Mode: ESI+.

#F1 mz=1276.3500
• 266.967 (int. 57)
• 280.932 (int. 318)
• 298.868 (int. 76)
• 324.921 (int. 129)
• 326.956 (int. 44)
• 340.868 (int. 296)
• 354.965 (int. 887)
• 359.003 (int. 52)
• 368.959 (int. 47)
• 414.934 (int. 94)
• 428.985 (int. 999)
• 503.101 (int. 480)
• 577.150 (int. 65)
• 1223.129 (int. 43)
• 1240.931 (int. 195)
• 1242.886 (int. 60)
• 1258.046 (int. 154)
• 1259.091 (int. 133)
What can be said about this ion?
Likely siloxane background ion. This scan alone may not settle the call. (p = 0.93). RT 26.1 min.

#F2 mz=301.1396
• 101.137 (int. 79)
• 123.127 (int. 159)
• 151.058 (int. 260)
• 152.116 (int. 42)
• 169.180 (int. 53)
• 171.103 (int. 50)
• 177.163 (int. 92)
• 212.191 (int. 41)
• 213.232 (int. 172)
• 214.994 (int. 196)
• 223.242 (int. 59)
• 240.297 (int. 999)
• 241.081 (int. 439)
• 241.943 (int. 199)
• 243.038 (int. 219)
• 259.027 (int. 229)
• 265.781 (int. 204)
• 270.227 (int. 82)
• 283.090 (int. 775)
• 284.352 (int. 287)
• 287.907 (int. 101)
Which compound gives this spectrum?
Ion formula C16H22NaO4+; adduct and structure open. This ion alone may not settle the call. RT 26.4 min.

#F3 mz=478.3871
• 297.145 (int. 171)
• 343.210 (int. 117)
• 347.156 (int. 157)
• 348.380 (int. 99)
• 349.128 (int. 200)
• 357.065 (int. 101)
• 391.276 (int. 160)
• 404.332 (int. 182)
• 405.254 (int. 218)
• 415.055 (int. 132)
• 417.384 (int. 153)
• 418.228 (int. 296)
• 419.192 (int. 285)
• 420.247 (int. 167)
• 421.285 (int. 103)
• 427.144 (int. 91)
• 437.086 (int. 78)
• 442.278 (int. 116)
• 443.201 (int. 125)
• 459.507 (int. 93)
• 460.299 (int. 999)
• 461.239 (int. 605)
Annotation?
Ion formula probably C29H52NO4+. Much of the strong signal is not assigned to this ion. RT 26.5 min.

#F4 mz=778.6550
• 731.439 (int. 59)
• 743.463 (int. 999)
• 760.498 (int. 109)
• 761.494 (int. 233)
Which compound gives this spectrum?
Ion formula probably C47H88NO7+. This scan alone may not settle the call. Much of the strong signal is not assigned to this ion. RT 26.5 min.

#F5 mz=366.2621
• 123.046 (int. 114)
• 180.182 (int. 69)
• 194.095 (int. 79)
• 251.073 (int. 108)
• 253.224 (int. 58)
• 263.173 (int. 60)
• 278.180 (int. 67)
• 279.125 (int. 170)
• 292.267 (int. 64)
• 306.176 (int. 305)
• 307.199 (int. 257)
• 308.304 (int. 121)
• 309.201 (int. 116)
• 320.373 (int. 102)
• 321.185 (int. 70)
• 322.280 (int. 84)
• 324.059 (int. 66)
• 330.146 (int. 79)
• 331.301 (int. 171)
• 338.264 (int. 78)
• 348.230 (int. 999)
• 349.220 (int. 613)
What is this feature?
Ion formula probably C21H36NO4+. Much of the strong signal is not assigned to this ion. RT 26.6 min.

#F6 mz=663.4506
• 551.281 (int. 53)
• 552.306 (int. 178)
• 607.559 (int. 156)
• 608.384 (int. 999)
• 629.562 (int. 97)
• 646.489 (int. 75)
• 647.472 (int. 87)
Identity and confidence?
Ion formula C42H64O4P+; adduct and structure open. This scan alone may not settle the call. Much of the strong signal is not assigned to this ion. RT 26.8 min.

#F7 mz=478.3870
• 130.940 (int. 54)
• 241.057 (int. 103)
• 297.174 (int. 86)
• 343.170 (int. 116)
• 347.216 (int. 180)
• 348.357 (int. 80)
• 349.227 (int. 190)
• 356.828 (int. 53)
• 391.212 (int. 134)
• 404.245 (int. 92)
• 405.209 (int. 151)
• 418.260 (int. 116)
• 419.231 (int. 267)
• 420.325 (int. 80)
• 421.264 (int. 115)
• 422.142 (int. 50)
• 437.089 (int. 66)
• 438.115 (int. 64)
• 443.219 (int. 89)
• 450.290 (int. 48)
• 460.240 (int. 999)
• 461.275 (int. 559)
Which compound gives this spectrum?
Ion formula probably C29H52NO4+. This scan alone may not settle the call. Much of the strong signal is not assigned to this ion. RT 26.9 min.

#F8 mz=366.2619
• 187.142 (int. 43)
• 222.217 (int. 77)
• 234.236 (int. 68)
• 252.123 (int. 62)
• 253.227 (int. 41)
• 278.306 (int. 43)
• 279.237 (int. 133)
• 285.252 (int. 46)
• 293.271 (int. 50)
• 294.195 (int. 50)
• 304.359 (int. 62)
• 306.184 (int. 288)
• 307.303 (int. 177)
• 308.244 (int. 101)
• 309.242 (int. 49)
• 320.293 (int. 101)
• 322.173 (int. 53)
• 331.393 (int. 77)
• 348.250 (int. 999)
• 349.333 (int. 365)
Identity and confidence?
Ion formula probably C21H36NO4+. This scan alone may not settle the call. RT 27.0 min.

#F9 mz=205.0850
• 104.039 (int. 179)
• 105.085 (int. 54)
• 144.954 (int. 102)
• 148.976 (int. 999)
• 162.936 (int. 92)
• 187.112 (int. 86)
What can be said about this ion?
Ion formula probably C12H13O3+. This scan alone may not settle the call. Much of the strong signal is not assigned to this ion. RT 27.0 min.

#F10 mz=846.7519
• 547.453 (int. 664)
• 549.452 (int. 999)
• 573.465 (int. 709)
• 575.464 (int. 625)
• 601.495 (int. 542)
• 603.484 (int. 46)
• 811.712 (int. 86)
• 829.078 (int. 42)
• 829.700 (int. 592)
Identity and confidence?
Ion formula probably C53H100NO6+. RT 27.1 min.

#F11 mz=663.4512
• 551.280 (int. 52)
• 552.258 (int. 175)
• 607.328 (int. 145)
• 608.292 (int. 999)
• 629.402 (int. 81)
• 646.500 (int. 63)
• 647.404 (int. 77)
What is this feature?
Ion formula C42H64O4P+; adduct and structure open. This scan alone may not settle the call. Much of the strong signal is not assigned to this ion. RT 27.2 min.

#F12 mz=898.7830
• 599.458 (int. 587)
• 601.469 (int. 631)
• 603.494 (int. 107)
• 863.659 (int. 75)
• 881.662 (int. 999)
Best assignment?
Ion formula C57H104NO6+; adduct and structure open. This scan alone may not settle the call. RT 27.3 min.

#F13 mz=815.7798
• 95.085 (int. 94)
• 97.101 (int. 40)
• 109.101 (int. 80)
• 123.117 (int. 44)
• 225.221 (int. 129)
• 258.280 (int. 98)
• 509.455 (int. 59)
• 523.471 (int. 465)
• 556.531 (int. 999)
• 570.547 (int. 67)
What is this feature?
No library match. No confident formula. Small ions: 109.101 C8H13+, 95.085 C7H11+. RT 27.3 min.

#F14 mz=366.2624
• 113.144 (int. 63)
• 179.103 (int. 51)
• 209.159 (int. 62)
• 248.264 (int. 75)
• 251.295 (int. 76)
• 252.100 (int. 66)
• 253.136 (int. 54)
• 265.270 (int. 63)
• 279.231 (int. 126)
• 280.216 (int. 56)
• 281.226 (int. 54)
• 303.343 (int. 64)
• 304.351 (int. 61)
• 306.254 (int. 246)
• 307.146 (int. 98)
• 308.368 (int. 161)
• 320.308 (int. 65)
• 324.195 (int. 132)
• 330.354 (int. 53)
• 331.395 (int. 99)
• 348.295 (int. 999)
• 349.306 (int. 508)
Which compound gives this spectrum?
Ion formula probably C21H36NO4+. Much of the strong signal is not assigned to this ion. RT 27.4 min.

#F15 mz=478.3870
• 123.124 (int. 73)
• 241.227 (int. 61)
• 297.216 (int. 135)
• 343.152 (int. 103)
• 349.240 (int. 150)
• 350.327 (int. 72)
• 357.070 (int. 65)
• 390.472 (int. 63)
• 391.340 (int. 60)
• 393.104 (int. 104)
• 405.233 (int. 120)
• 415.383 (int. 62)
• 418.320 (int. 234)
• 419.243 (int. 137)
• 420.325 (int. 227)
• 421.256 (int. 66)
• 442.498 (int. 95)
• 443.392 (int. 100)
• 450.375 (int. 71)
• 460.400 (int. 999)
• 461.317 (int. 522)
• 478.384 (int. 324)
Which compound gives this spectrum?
Ion formula probably C29H52NO4+. This scan alone may not settle the call. Much of the strong signal is not assigned to this ion. RT 27.4 min.

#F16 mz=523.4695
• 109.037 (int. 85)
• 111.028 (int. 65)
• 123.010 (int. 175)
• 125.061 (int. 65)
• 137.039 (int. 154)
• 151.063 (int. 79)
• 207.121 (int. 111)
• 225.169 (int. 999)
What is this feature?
Ion formula C33H63O4+; adduct and structure open. This scan alone may not settle the call. RT 27.6 min.

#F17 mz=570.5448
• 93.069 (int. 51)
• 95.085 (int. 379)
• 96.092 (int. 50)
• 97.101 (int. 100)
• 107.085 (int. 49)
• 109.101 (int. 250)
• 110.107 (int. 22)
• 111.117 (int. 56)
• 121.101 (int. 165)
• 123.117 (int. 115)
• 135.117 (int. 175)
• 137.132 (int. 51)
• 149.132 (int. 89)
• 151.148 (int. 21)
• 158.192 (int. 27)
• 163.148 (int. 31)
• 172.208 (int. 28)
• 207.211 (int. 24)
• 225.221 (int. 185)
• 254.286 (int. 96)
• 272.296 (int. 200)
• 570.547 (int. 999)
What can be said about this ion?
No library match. No confident formula. Small ions: 163.148 C12H19+, 149.132 C11H17+, 137.132 C10H17+, 135.117 C10H15+, 123.117 C9H15+, 121.101 C9H13+, 111.117 C8H15+, 109.101 C8H13+, 107.085 C8H11+, 97.101 C7H13+, 95.085 C7H11+, 93.069 C7H9+. RT 27.7 min.

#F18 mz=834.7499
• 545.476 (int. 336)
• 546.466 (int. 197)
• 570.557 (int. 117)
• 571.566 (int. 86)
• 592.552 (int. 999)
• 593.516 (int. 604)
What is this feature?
Ion formula probably C52H100NO6+. This scan alone may not settle the call. RT 27.7 min.

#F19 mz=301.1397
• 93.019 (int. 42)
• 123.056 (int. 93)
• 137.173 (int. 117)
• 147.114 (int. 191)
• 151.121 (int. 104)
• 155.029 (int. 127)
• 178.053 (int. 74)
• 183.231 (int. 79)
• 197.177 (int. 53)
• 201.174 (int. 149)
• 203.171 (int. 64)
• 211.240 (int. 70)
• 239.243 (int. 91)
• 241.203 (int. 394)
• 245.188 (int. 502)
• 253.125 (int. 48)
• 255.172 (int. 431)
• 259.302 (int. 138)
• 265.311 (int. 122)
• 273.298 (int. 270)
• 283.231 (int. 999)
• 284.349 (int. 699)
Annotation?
Ion formula probably C16H22NaO4+. This scan alone may not settle the call. RT 27.7 min.

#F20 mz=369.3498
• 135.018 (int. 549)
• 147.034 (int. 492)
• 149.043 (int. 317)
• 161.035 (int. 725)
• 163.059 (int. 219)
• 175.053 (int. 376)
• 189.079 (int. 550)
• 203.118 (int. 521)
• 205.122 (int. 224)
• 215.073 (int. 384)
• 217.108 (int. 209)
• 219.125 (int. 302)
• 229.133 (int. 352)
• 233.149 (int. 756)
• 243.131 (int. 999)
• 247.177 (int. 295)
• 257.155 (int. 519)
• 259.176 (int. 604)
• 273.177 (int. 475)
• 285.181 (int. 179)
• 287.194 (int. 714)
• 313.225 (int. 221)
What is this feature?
Ion formula C27H45+; adduct and structure open. This scan alone may not settle the call. Much of the strong signal is not assigned to this ion. RT 28.0 min.

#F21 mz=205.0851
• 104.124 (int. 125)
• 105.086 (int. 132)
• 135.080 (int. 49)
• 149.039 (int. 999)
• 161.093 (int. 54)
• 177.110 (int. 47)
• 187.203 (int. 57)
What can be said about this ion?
C12H13O3+; most likely C12H12O3 as [M+H]+. No structure assigned. RT 28.1 min.

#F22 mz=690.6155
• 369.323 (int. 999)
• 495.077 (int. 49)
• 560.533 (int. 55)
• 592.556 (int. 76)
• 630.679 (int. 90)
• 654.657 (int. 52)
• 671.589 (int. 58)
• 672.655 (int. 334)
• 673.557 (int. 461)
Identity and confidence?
Ion formula probably C47H80NO2+. This scan alone may not settle the call. Much of the strong signal is not assigned to this ion. RT 28.1 min.

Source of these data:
MS platform: LTQ Velos ETD
Run type: pooled QC
Method: LC-MS/MS lipidomics, positive mode
Dataset: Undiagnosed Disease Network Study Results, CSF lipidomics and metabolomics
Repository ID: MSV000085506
